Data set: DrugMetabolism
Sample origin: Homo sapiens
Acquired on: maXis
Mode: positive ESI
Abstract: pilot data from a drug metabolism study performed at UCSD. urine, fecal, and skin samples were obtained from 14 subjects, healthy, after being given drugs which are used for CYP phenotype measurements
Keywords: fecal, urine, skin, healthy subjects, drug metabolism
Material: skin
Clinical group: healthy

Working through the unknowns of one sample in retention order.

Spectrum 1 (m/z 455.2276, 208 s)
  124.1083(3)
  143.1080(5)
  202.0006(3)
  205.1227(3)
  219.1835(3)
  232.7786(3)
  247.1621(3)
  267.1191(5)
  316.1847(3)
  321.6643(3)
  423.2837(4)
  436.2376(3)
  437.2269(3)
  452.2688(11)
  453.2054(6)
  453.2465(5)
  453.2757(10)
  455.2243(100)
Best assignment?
Ion formula C21H36NaO9+; adduct and structure open. This ion alone may not settle the call.

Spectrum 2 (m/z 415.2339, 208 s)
  89.0545(4)
  121.0974(4)
  125.0969(9) [C8H13O+]
  149.0543(10)
  171.0976(7)
  175.1103(5) [C12H15O+]
  189.1106(18) [C9H17O4+]
  194.1186(5)
  227.1279(25) [C12H19O4+ loss of C9H16O4]
  235.1332(20) [C14H19O3+ loss of C7H16O5]
  245.1353(3) [C12H21O5+ loss of C9H14O3]
  247.1147(4) [C11H19O6+ loss of C10H16O2]
  298.1386(4)
  298.1776(3)
  355.1630(4)
  397.2207(7) [C21H33O7+ loss of H2O]
  399.2372(5)
  415.2330(100) [C21H35O8+ precursor]
Identity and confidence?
Ion formula probably C21H35O8+.

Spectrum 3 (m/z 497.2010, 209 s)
  95.0441(6)
  133.0990(8)
  175.1111(15) [C12H15O+]
  245.0991(7)
  259.0948(69)
  260.0977(9)
  261.1101(96)
  262.1150(10)
  317.1368(7) [C16H22NaO5+ loss of C6H12O6]
  377.1577(16)
  437.1801(36)
  438.2059(6)
  439.1820(7)
  479.3330(6)
  481.3104(9)
  495.2487(13)
  495.2946(21)
  497.1997(100) [C22H34NaO11+ precursor]
What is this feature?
Ion formula probably C22H34NaO11+. A better scan would help confirm this. (p = 0.72)

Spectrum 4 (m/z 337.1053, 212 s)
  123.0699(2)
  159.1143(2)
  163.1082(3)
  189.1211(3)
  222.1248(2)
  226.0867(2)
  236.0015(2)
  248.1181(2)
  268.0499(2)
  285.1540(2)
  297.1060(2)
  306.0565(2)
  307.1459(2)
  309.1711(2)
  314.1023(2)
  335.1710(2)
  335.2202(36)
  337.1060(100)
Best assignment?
Ion formula probably C18H18NaO5+. This ion alone may not settle the call.

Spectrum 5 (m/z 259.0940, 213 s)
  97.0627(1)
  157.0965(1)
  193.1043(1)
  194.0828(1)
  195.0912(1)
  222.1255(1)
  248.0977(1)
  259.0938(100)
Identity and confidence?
Ion formula probably C13H16NaO4+. A better scan would help confirm this.

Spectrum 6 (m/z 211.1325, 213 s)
  99.0769(11)
  105.0301(11)
  133.1010(6) [C10H13+ loss of C2H6O3]
  134.0322(6)
  135.1143(6)
  147.1166(9) [C11H15+ loss of CH2O2 + H2O]
  149.0573(100) [C9H9O2+ loss of C3H10O]
  149.1245(7)
  151.1116(7) [C10H15O+ loss of C2H4O2]
  168.0731(6)
  175.1454(10)
  191.0836(10)
  193.0843(5)
  193.1220(22) [C12H17O2+ loss of H2O]
  195.9374(6)
  200.0607(6)
  200.0910(7)
  203.0979(6)
What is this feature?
Ion formula probably C12H19O3+. (p = 0.86)

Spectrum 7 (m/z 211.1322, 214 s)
  83.0881(10)
  97.0921(10)
  105.0306(48)
  111.0779(12)
  123.0727(11)
  135.1194(15)
  142.0592(14)
  146.0539(10)
  149.0598(100) [C9H9O2+ loss of C3H10O]
  149.0954(10) [C10H13O+ loss of C2H6O2]
  165.1373(10)
  169.0686(14)
  175.1033(17)
  179.0913(11)
  193.1200(57) [C12H17O2+ loss of H2O]
  194.1291(13)
  201.0434(11)
  211.1321(92) [C12H19O3+ precursor]
Annotation?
Ion formula probably C12H19O3+. (p = 0.79)

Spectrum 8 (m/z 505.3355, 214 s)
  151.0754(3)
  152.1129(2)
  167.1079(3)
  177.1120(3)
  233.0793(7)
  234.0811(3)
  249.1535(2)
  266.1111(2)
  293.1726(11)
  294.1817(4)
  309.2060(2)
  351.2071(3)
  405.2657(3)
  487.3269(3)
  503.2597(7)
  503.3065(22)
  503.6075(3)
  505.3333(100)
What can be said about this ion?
Ion formula probably C24H50NaO9+. This ion alone may not settle the call.

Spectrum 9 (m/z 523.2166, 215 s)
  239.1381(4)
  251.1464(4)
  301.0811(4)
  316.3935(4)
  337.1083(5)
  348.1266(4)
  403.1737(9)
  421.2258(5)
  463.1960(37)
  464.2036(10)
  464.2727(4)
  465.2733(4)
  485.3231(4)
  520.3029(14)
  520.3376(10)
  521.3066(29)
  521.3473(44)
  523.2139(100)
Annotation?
Ion formula probably C24H36NaO11+. A better scan would help confirm this.

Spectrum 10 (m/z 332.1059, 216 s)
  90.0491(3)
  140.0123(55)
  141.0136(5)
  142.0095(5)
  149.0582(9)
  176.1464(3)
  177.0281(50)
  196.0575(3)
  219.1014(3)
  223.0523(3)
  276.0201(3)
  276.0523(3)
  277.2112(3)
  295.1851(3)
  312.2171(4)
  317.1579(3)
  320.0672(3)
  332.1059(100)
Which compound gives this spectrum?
Ion formula probably C12H24NNaO4PS+. This ion alone may not settle the call.

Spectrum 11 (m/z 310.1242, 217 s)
  100.0185(53)
  116.0131(29)
  118.0290(27) [C7H4NO+ loss of C5H21O3PS]
  119.0841(6) [C9H11+ loss of C3H14NO4PS]
  133.1015(10) [C10H13+ loss of C2H12NO4PS]
  166.9562(100) [C3H4O4PS+ loss of C9H21N]
  184.9665(20)
  195.1087(6)
  197.9988(13) [C4H9NO4PS+ loss of C8H16]
  211.0085(7)
  223.0171(18) [C7H12O4PS+ loss of C5H13N]
  247.2017(7)
  254.0596(24) [C8H17NO4PS+ loss of C4H8]
  275.1994(19)
  279.1669(6)
  291.2000(7)
  293.2090(33)
  310.1259(42) [C12H25NO4PS+ precursor]
Which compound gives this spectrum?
C12H25NO4PS+; most likely C12H24NO4PS as [M+H]+. No structure assigned. (p = 0.78)

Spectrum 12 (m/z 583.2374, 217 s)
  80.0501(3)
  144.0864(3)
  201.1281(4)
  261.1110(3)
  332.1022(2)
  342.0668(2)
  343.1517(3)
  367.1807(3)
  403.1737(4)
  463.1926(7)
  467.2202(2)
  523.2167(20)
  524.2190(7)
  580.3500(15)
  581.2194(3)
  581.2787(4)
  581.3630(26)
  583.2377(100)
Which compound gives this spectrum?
Ion formula probably C26H40NaO13+. A better scan would help confirm this.

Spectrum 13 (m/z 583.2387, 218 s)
  177.1131(3) [C8H17O4+]
  201.1129(4) [C10H17O4+]
  221.1398(3)
  267.1559(3)
  315.1733(3)
  343.1524(5) [C18H24NaO5+]
  360.1781(2)
  403.1720(3) [C20H28NaO7+ loss of C6H12O6]
  463.1947(6)
  464.2016(4)
  523.2142(26)
  524.2194(6)
  564.3596(2)
  579.3510(3)
  580.3580(15)
  581.2935(5)
  581.3647(20)
  583.2372(100) [C26H40NaO13+ precursor]
Which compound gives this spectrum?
Ion formula probably C26H40NaO13+. A better scan would help confirm this. (p = 0.74)

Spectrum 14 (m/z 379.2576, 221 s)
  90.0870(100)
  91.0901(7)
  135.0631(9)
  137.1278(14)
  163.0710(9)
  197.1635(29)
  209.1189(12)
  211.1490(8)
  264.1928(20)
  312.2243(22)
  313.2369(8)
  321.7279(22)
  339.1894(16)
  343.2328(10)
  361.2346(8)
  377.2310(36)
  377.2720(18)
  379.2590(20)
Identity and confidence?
Ion formula probably C24H36NaO2+. This ion alone may not settle the call. Some main peaks are unassigned, so the spectrum may be mixed.

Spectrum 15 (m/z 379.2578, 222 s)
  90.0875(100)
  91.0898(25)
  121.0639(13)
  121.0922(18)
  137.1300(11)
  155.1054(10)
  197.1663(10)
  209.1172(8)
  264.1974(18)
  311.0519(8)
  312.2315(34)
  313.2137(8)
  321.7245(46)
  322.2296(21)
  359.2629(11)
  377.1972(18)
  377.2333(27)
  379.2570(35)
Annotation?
Ion formula probably C24H36NaO2+. This ion alone may not settle the call. Some main peaks are unassigned, so the spectrum may be mixed.

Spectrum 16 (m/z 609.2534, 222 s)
  155.0988(5)
  179.0721(4)
  211.1698(4) [C13H23O2+]
  247.1106(4)
  261.1437(4) [C14H22NaO3+]
  337.1073(19) [C11H22NaO10+]
  337.1973(4)
  337.2360(7)
  351.1755(4)
  369.1709(6) [C15H29O10+]
  430.1975(5)
  476.1296(4)
  549.2375(16)
  606.3494(7)
  606.3906(8)
  607.3254(14)
  607.4164(5)
  609.2515(100) [C28H42NaO13+ precursor]
Annotation?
Ion formula probably C28H42NaO13+. A better scan would help confirm this. (p = 0.86)

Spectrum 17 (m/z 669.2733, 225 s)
  149.0572(2) [C7H10NaO2+]
  227.1463(4)
  335.2214(2)
  336.2209(2)
  337.1041(13)
  337.1972(2)
  338.1109(4)
  353.1007(14)
  354.1034(3)
  429.1845(2) [C22H30NaO7+]
  489.2035(3) [C24H34NaO9+ loss of C6H12O6]
  490.2169(2)
  549.2349(10) [C28H37O11+ loss of C2H9NaO4]
  609.2546(14)
  610.2554(5)
  611.2526(2)
  667.3841(5)
  669.2710(100) [C30H46NaO15+ precursor]
What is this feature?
Ion formula probably C30H46NaO15+. (p = 0.69)

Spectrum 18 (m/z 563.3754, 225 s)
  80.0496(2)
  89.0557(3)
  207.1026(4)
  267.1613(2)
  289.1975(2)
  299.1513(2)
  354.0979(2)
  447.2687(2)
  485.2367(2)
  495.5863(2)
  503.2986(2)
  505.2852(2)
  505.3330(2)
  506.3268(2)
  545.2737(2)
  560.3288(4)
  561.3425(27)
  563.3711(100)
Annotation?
Ion formula probably C27H56NaO10+. This ion alone may not settle the call.

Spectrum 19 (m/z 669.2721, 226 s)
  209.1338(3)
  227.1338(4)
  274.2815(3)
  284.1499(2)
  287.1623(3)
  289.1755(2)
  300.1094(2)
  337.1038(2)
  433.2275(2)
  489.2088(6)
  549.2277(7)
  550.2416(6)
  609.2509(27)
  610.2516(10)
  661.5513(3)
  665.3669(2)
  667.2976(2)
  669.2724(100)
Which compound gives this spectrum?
Mass differences fit C2H4O2 to 609.2509, C6H12O6 to 489.2088. No formula scored well. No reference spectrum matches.

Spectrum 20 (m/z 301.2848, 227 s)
  240.2323(100) [C15H30NO+ loss of C2H7NO]
  241.2360(12)
  242.2454(4) [C15H32NO+ loss of C2H5NO]
  301.2849(34) [C17H37N2O2+ precursor]
Which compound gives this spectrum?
C17H37N2O2+; most likely C17H36N2O2 as [M+H]+. No structure assigned. A better scan would help confirm this. (p = 0.90).
Structure candidates for C17H36N2O2 [M+H]+, most likely first: lauramidopropyl dimethylamine oxide, CCCCCCCCCCCC(=O)NCCC[N+](C)(C)[O-] (0.45) | not listed (0.55)

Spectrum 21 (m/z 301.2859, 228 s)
  178.1191(4)
  183.1672(4)
  192.0921(5)
  201.1160(5)
  221.0720(5)
  223.0955(5)
  227.0609(8)
  231.0711(5)
  240.2327(100) [C15H30NO+ loss of C2H7NO]
  241.2342(14)
  254.1385(5)
  281.2326(4)
  282.1524(4)
  283.1856(5)
  301.2852(27) [C17H37N2O2+ precursor]
Identity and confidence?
Ion formula probably C17H37N2O2+. (p = 0.58).
Structure candidates for C17H36N2O2 [M+H]+, most likely first: lauramidopropyl dimethylamine oxide, CCCCCCCCCCCC(=O)NCCC[N+](C)(C)[O-] (0.43) | not listed (0.57)

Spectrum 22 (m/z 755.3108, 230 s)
  149.0616(1)
  192.1095(1)
  253.1578(3)
  353.2031(2)
  363.2189(1) [C21H31O5+]
  441.1728(2)
  499.2621(2)
  515.2220(3) [C26H36NaO9+]
  575.2280(2)
  635.2682(6)
  695.2891(17)
  695.3581(2)
  696.2971(9)
  751.4590(2)
  752.4313(2)
  753.3535(1)
  753.4277(4)
  755.3099(100) [C34H52NaO17+ precursor]
What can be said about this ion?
Ion formula probably C34H52NaO17+. A better scan would help confirm this. (p = 0.76)

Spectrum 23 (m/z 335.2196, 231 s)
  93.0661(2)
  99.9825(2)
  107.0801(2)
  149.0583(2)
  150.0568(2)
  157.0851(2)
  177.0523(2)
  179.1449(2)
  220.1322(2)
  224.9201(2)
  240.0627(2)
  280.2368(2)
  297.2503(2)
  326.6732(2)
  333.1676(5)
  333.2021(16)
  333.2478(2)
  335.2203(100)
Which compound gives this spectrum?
Ion formula probably C18H32NaO4+. A better scan would help confirm this.

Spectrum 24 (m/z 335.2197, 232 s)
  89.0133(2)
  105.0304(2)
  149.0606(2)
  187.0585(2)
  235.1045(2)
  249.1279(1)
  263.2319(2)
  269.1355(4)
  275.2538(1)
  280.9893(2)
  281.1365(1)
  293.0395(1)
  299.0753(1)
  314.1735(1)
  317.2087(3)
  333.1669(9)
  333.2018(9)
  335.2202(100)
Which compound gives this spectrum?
Ion formula probably C20H31O4+. A better scan would help confirm this.

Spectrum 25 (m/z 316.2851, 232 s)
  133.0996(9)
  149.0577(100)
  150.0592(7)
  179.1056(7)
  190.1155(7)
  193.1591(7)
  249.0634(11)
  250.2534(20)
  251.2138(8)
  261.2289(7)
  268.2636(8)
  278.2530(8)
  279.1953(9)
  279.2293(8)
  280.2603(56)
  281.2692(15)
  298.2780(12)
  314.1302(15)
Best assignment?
Ion formula probably C18H38NO3+. Some main peaks are unassigned, so the spectrum may be mixed.
